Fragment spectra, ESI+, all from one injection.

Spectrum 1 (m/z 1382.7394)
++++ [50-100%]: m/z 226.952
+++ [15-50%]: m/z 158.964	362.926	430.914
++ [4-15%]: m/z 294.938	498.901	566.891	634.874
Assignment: Reads as salt cluster ion (C20O20F30Na11+). Retention time: 12.3 min.

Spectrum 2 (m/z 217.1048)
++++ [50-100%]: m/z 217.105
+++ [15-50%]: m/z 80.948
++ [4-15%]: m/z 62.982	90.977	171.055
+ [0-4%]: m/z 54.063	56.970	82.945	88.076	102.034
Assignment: Reads as inorganic or metal-containing ion. Retention time: 12.3 min.

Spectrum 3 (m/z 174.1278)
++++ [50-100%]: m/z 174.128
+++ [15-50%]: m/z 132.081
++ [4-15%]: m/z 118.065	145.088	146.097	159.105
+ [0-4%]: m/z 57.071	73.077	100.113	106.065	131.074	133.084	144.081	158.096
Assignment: [M+H]+ of C12H15N; probably 2,2,4-Trimethyl-1,2-dihydroquinoline, CC1=CC(C)(C)Nc2ccccc21 or a near isomer. Likely class: Quinolines and derivatives. Retention time: 12.4 min.
Fragment ions: 57.071 = C4H9+ (loss of C8H7N); 106.065 = C7H8N+ (loss of C5H8); 118.065 = C8H8N+ (loss of C4H8); 132.081 = C9H10N+ (loss of C3H6); 144.081 = C10H10N+ (loss of C2H6); 145.088 = C10H11N+•; 146.097 = C10H12N+ (loss of C2H4); 158.096 = C11H12N+ (loss of CH4); 159.105 = C11H13N+•; 174.128 = C12H16N+ (precursor)
Candidates for C12H15N [M+H]+, with the chance of each: 2,2,4-Trimethyl-1,2-dihydroquinoline, CC1=CC(C)(C)Nc2ccccc21: 47%; none of these: 53%

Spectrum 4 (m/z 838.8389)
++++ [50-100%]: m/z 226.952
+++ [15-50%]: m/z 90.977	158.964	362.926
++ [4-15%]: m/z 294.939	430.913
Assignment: Reads as salt cluster ion (C12H8O20F6Na11+). A better scan would help confirm this. Retention time: 12.3 min.

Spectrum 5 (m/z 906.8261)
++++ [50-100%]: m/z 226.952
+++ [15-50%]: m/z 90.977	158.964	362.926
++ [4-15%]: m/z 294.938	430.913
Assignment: Reads as salt cluster ion (C13H13O26Na14+). A better scan would help confirm this. Retention time: 12.3 min.

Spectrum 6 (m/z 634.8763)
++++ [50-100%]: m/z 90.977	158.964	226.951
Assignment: Reads as inorganic or metal-containing ion. Retention time: 12.3 min.

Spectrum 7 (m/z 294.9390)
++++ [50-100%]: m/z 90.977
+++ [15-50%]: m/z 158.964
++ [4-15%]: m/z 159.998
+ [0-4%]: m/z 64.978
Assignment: Reads as inorganic or metal-containing ion. Retention time: 12.3 min.

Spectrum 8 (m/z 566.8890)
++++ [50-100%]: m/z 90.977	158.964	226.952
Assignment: Reads as inorganic or metal-containing ion. Retention time: 12.5 min.

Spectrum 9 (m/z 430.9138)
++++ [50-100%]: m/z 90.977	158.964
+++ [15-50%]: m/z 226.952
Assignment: Reads as salt cluster ion (C6H6O12Na7+). Retention time: 12.3 min.

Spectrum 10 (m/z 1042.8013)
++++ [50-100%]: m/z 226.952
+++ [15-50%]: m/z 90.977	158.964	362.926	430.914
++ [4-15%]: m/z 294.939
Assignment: Reads as salt cluster ion (C15H11O26F6Na14+). Retention time: 12.4 min.

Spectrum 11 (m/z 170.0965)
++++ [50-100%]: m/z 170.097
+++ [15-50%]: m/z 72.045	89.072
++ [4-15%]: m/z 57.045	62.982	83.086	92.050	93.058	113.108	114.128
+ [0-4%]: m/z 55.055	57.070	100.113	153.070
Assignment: The ion is C12H12N+. Retention time: 12.5 min.

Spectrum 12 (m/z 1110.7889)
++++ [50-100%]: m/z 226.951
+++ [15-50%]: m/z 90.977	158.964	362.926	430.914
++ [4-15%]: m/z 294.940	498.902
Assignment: Reads as salt cluster ion (C16H12O28F6Na15+). Retention time: 12.3 min.

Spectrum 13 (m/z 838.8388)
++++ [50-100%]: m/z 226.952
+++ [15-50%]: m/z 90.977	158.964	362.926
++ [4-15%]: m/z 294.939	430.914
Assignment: Reads as salt cluster ion (C12H8O20F6Na11+). A better scan would help confirm this. Retention time: 12.4 min.

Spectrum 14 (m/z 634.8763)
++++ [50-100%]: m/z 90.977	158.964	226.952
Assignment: Reads as inorganic or metal-containing ion. Retention time: 12.4 min.

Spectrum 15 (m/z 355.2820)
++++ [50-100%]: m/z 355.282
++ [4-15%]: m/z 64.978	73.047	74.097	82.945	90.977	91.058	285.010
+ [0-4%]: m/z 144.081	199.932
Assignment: Reads as siloxane background ion. A better scan would help confirm this. Retention time: 12.4 min.

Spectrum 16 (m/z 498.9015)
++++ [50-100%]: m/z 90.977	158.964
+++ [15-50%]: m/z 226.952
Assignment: Reads as salt cluster ion (C7H3O10F6Na6+). Retention time: 12.4 min.

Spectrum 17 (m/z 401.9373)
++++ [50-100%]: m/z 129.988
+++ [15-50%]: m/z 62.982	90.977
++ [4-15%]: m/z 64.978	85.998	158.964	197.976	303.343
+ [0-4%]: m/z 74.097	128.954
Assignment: Reads as inorganic or metal-containing ion. Retention time: 12.3 min.

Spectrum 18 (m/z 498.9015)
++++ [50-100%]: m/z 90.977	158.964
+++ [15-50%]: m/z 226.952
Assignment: Reads as salt cluster ion (C7H3O10F6Na6+). Retention time: 12.3 min.

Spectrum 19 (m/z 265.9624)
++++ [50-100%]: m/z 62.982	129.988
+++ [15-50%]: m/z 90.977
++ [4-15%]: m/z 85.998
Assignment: Reads as inorganic or metal-containing ion. Retention time: 12.3 min.

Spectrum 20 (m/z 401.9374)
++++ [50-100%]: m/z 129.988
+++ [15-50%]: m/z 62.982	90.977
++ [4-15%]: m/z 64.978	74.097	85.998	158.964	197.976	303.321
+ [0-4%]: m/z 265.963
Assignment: Reads as inorganic or metal-containing ion. Retention time: 12.4 min.

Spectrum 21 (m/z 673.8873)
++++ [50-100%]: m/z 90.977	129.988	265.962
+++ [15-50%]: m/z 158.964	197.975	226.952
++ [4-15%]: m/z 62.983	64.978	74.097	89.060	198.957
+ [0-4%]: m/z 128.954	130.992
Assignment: Reads as inorganic or metal-containing ion. Retention time: 12.4 min.

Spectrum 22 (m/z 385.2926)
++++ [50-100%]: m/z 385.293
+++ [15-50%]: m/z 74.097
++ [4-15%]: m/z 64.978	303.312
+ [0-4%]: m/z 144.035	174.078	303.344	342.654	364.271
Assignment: Low-mass fragments fit 174.078 C8H8N5+, 74.097 C4H12N+. Retention time: 12.4 min.

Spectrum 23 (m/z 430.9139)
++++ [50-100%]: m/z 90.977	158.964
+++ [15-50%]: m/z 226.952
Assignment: Reads as salt cluster ion (C6H6O12Na7+). Retention time: 12.4 min.

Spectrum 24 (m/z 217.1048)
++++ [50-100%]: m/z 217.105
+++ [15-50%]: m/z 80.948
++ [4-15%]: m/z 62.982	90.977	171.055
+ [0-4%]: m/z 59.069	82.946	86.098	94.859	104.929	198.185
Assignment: Reads as inorganic or metal-containing ion. Retention time: 12.4 min.

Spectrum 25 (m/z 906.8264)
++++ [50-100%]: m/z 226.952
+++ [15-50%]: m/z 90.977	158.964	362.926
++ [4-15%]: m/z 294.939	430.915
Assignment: Reads as salt cluster ion (C13H13O26Na14+). A better scan would help confirm this. Retention time: 12.4 min.

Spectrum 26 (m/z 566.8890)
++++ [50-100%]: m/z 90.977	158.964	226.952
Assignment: Reads as inorganic or metal-containing ion. Retention time: 12.4 min.

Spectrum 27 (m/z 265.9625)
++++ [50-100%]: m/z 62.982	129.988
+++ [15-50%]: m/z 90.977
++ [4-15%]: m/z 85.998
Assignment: Reads as inorganic or metal-containing ion. Retention time: 12.4 min.

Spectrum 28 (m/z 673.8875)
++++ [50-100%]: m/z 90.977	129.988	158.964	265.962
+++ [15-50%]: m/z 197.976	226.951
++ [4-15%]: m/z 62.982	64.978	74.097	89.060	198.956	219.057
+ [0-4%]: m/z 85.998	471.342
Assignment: Reads as inorganic or metal-containing ion. Retention time: 12.3 min.

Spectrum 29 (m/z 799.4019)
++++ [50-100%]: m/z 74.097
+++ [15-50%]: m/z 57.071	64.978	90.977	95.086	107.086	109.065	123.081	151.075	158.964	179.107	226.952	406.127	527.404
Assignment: Likely formula C42H58N2O13 ([M+H]+, ion C42H59N2O13+). Retention time: 12.4 min.
Fragment ions: 57.071 = C4H9+; 74.097 = C4H12N+; 95.086 = C7H11+; 107.086 = C8H11+; 109.065 = C7H9O+; 123.081 = C8H11O+; 151.075 = C9H11O2+; 179.107 = C11H15O2+; 406.127 = C20H22O9+•

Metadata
MS platform: Q Exactive HF
Preparation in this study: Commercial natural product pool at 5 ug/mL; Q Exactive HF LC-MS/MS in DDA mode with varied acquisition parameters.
Method: DDA, isolation window setting 3
Dose: 5 ug/mL
Material: commercial natural products pool
Title: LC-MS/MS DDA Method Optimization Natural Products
